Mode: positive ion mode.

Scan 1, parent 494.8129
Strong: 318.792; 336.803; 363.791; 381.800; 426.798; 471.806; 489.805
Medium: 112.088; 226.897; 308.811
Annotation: Likely inorganic or metal-containing ion. (p = 0.80). RT = 7.2 min

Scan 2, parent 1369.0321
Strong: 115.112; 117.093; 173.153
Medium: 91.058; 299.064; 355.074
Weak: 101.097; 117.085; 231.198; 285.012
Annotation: Fragments with one fitting formula: 115.112 C7H15O+. RT = 7.2 min

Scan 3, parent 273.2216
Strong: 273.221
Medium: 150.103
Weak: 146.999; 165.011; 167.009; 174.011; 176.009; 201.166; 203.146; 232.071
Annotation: No confident match or formula. RT = 7.3 min

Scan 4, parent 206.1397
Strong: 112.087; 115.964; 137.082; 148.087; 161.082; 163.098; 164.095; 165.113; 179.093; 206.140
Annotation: Best ion formula, uncertain: C10H16N5+. (p = 0.68). RT = 7.3 min.
Annotated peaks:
  112.087 C5H10N3+ (C5H6N2 lost)
  137.082 C6H9N4+ (C4H7N lost)
  148.087 C8H10N3+ (C2H6N2 lost)
  161.082 C8H9N4+ (C2H7N lost)
  163.098 C8H11N4+ (C2H5N lost)
  165.113 C8H13N4+ (C2H3N lost)
  206.140 C10H16N5+ precursor

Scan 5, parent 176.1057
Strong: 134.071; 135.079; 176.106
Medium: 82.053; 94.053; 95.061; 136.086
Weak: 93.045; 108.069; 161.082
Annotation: Fragments with one fitting formula: 134.071 C7H8N3+. RT = 7.3 min

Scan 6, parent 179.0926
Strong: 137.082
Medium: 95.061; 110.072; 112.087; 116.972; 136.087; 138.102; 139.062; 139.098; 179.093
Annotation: Ion C8H11N4O+, likely [M+H]+ of C8H10N4O; structure open. (p = 0.83). RT = 7.3 min.
Annotated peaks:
  95.061 C5H7N2+ (C3H4N2O lost)
  110.072 C5H8N3+ (C3H3NO lost)
  112.087 C5H10N3+ (C3HNO lost)
  136.087 C7H10N3+ (HNCO lost)
  137.082 C6H9N4+ (C2H2O lost)
  139.062 C5H7N4O+ (C3H4 lost)
  179.093 C8H11N4O+ precursor

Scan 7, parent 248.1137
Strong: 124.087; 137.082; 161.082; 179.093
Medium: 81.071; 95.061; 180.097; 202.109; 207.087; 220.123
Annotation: Best ion formula, uncertain: C11H14N5O2+. (p = 0.61). RT = 7.3 min.
Annotated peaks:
  95.061 C5H7N2+ (C6H7N3O2 lost)
  124.087 C6H10N3+ (C5H4N2O2 lost)
  137.082 C6H9N4+ (C5H5NO2 lost)
  161.082 C8H9N4+ (C3H5NO2 lost)
  179.093 C8H11N4O+ (C3H3NO lost)
  202.109 C10H12N5+ (CH2O2 lost)
  207.087 C9H11N4O2+ (C2H3N lost)

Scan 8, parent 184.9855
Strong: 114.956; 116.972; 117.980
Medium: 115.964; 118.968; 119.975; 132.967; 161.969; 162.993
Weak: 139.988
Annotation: Likely inorganic or metal-containing ion. (p = 0.80). RT = 7.4 min

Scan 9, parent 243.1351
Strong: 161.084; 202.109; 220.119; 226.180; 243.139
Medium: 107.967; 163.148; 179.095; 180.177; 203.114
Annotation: Composition C12H15N6+; not identified further. This ion alone may not settle the call. Some main peaks are unassigned, so the spectrum may be mixed. RT = 7.4 min

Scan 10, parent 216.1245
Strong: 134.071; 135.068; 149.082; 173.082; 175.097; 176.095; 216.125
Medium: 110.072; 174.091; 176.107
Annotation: Best ion formula, uncertain: C11H14N5+. The call may need more than this one scan. (p = 0.78). RT = 7.4 min.
Annotated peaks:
  110.072 C5H8N3+ (C6H6N2 lost)
  134.071 C7H8N3+ (C4H6N2 lost)
  149.082 C7H9N4+ (C4H5N lost)
  173.082 C9H9N4+ (C2H5N lost)
  175.097 C9H11N4+ (C2H3N lost)
  216.125 C11H14N5+ precursor

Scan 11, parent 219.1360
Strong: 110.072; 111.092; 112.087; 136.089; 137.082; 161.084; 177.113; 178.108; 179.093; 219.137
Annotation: Composition C10H15N6+; not identified further. RT = 7.4 min

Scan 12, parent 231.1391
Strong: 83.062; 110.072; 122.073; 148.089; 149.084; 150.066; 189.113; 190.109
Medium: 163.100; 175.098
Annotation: Unassigned. RT = 7.4 min

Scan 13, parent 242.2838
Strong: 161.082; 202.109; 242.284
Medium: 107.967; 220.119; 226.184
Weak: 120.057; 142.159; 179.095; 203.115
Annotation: Best ion formula, uncertain: C16H36N+. Some main peaks are unassigned, so the spectrum may be mixed. RT = 7.5 min

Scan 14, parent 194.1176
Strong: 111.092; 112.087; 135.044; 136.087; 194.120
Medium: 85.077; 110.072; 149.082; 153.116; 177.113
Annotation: Mass differences fit C3H9N to 135.044. Fragments with one fitting formula: 136.087 C7H10N3+, 85.077 C4H9N2+. RT = 7.5 min

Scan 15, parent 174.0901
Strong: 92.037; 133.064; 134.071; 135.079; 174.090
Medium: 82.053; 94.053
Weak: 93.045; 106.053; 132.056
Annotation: Fragments with one fitting formula: 134.071 C7H8N3+, 132.056 C7H6N3+. RT = 7.5 min

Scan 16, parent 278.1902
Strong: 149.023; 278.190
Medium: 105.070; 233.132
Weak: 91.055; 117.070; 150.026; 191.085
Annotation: Composition C20H24N+; not identified further. Some main peaks are unassigned, so the spectrum may be mixed. RT = 7.5 min

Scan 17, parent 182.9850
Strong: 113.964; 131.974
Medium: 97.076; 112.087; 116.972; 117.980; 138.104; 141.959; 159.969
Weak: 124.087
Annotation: Likely inorganic or metal-containing ion. (p = 0.80). RT = 7.6 min

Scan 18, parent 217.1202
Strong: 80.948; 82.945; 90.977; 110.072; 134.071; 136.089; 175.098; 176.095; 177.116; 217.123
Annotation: Fragments with one fitting formula: 134.071 C7H8N3+. RT = 7.6 min

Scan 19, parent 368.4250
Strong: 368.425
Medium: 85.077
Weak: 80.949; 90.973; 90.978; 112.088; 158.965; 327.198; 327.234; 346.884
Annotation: Best ion formula, uncertain: C25H54N+. This scan alone may not settle the call. RT = 7.7 min

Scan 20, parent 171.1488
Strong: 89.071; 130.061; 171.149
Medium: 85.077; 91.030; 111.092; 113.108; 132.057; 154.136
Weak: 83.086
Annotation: Best ion formula, uncertain: C9H19N2O+. The call may need more than this one scan. RT = 7.7 min

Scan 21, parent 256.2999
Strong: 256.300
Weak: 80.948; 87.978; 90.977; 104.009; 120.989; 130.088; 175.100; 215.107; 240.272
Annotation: Best ion formula, uncertain: C17H38N+. This scan alone may not settle the call. RT = 7.7 min

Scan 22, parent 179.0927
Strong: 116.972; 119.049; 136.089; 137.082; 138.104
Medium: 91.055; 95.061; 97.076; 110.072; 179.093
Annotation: Ion C8H11N4O+, likely [M+H]+ of C8H10N4O; structure open. RT = 7.7 min

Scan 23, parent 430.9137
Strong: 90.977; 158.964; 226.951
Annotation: Reads as salt cluster ion (C6H6O12Na7+). (p = 0.84). RT = 7.8 min

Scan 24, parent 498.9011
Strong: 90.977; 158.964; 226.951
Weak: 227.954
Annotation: Reads as salt cluster ion (C7H3O10F6Na6+). (p = 0.96). RT = 7.8 min

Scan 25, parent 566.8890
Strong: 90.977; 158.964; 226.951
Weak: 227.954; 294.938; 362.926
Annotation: Likely inorganic or metal-containing ion. (p = 0.80). RT = 7.8 min

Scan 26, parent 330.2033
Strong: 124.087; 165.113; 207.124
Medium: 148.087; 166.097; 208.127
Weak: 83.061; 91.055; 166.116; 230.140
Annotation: Fragments with one fitting formula: 166.097 C8H12N3O+, 124.087 C6H10N3+, 91.055 C7H7+, 83.061 C4H7N2+. RT = 7.8 min

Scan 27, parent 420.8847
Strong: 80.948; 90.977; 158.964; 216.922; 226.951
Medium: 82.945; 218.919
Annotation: Likely inorganic or metal-containing ion. (p = 0.80). RT = 7.8 min

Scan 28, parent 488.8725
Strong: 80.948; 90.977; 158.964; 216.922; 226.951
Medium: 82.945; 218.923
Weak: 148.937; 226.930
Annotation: Likely inorganic or metal-containing ion. (p = 0.80). RT = 7.8 min

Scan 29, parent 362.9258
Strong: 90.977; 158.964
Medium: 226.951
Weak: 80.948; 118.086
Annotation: Reads as salt cluster ion (C5H5O10Na6+). (p = 0.94). RT = 7.8 min

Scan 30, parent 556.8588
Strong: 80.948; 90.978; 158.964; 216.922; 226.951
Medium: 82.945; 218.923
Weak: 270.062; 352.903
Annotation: Likely inorganic or metal-containing ion. (p = 0.80). RT = 7.8 min

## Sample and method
Source given for the study: environmental samples
Instrument: Q Exactive
Study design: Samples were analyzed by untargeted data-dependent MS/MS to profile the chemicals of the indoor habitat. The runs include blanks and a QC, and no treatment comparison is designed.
Sample: material: surface swab; setting: roommates apartment; extract: 50% ethanol swab
Project: MS Human Habitat Group 4
